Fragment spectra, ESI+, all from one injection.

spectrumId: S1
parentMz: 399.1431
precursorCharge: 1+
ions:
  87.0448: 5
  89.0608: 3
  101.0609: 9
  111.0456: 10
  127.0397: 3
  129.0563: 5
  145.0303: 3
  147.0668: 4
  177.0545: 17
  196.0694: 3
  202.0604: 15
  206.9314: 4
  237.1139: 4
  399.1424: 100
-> Small ions: 127.0397 C6H7O3+, 87.0448 C4H7O2+. Formula: undetermined. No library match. Eluted at 2.5 min.

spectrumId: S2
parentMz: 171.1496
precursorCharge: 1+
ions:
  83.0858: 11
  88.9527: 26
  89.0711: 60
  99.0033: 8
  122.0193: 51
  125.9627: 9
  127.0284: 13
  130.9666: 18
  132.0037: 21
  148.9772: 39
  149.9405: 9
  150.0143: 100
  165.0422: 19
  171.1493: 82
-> Tentative composition C9H19N2O+. The call may need more than this one scan. Some main peaks are unassigned, so the spectrum may be mixed. Eluted at 2.6 min.

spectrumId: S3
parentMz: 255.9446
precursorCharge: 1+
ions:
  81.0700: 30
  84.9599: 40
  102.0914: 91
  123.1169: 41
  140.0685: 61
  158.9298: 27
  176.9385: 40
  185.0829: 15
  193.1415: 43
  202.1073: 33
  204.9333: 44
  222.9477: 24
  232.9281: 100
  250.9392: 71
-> Reads as inorganic or metal-containing ion. This scan alone may not settle the call. Confidence 0.78. Eluted at 2.6 min.

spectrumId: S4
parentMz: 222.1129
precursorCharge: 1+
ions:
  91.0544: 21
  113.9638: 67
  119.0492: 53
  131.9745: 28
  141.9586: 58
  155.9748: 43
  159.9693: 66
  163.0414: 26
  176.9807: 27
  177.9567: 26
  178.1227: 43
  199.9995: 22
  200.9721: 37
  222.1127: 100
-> The ion is C12H16NO3+. This scan alone may not settle the call. Some main peaks are unassigned, so the spectrum may be mixed. Eluted at 2.6 min.

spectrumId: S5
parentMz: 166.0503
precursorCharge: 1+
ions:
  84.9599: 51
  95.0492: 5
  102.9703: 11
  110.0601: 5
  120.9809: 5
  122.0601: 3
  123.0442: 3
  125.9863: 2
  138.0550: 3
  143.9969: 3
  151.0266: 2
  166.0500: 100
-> Reads as calcium adduct ion (CaC2H12N3O3+). Confidence 0.59. Eluted at 2.6 min.

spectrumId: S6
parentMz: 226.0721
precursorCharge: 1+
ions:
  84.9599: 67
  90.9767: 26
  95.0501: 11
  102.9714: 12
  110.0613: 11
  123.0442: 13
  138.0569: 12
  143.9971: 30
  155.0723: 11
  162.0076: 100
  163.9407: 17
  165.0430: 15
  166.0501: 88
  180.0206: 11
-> Tentative composition C10H12NO5+. Some main peaks are unassigned, so the spectrum may be mixed. Eluted at 2.7 min.

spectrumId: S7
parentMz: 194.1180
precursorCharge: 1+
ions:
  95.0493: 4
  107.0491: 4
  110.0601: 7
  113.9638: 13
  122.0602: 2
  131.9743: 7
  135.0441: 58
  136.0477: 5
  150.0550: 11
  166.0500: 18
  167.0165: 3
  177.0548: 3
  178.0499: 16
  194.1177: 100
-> Likely formula C11H15NO2 ([M+H]+, ion C11H16NO2+). Confidence 0.72. Eluted at 2.7 min.
Assigned peaks: 194.1177 C11H16NO2+ (precursor) | 150.0550 C8H8NO2+ loss of C3H8 | 135.0441 C8H7O2+ loss of C3H9N | 122.0602 C7H8NO+ loss of C4H8O | 110.0601 C6H8NO+ loss of C5H8O | 107.0491 C7H7O+ loss of C4H9NO | 95.0493 C6H7O+ loss of C5H9NO

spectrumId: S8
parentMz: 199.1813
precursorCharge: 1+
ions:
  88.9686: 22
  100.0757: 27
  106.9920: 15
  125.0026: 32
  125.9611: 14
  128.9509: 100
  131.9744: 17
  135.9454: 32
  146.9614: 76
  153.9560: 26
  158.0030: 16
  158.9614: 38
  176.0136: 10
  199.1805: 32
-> Tentative composition C11H23N2O+. The call may need more than this one scan. Some main peaks are unassigned, so the spectrum may be mixed. Eluted at 2.7 min.

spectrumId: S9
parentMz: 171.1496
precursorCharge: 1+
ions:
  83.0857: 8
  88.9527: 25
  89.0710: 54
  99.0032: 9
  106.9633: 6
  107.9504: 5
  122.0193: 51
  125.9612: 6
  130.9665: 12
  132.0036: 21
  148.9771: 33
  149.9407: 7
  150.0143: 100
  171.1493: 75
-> Tentative composition C9H19N2O+. Possibly formed in the source. Some main peaks are unassigned, so the spectrum may be mixed. Eluted at 2.7 min.

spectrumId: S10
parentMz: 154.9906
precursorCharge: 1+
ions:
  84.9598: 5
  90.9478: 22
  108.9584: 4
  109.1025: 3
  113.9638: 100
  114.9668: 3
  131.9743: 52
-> Reads as inorganic or metal-containing ion. Confidence 0.80. Eluted at 2.7 min.

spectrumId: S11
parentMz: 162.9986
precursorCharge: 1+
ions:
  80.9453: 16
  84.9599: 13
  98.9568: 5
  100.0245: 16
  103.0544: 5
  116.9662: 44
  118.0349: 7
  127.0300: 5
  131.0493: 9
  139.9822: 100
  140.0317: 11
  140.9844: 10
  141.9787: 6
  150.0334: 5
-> Reads as inorganic or metal-containing ion. Confidence 0.80. Eluted at 2.7 min.

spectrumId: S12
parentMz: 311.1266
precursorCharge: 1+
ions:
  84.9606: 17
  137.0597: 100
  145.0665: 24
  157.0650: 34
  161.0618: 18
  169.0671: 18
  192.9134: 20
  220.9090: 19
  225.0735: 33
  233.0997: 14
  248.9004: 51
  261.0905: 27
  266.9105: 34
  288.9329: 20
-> Tentative composition C19H19O4+. This scan alone may not settle the call. Some main peaks are unassigned, so the spectrum may be mixed. Eluted at 2.7 min.

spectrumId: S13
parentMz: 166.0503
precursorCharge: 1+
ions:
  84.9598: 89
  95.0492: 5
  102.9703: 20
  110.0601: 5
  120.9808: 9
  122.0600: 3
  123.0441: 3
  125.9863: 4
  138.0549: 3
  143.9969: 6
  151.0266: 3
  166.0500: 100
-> Reads as calcium adduct ion (CaC2H12N3O3+). Confidence 0.59. Eluted at 2.7 min.

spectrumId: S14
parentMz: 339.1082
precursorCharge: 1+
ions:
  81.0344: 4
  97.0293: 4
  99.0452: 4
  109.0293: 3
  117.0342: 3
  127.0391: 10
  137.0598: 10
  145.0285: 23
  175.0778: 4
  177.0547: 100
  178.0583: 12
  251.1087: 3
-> Tentatively HY-N2723, COc1cc(C=CC(=O)OCC2OC(O)C(O)C(O)C2O)ccc1O or a related isomer (C16H20O9, [M+H-H2O]+). Likely class: Cinnamic acids and derivatives. Confidence 0.50. Eluted at 2.7 min.
Assigned peaks: 177.0547 C10H9O3+ | 145.0285 C9H5O2+ | 137.0598 C8H9O2+ | 127.0391 C6H7O3+ | 97.0293 C5H5O2+
Structure candidates for C16H20O9 [M+H-H2O]+, most likely first: HY-N2723, COc1cc(C=CC(=O)OCC2OC(O)C(O)C(O)C2O)ccc1O (0.19) | Feruloyl Hexoside, COc1cc(C=CC(=O)OC2OC(CO)C(O)C(O)C2O)ccc1O (0.14) | none of these (0.67)

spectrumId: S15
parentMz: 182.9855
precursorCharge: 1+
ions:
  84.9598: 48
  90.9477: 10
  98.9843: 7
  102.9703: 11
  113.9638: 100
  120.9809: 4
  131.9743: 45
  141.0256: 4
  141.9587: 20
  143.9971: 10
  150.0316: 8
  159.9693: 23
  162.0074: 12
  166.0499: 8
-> Reads as inorganic or metal-containing ion. Confidence 0.80. Eluted at 2.8 min.

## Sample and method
Species: Zea mays
MS platform: Q-Exactive
Preparation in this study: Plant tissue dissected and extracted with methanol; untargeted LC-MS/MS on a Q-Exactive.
Extract: methanol
Treatment: untreated control
Material: corn plant tissue
Dataset: Corn-Bacillus Interaction V
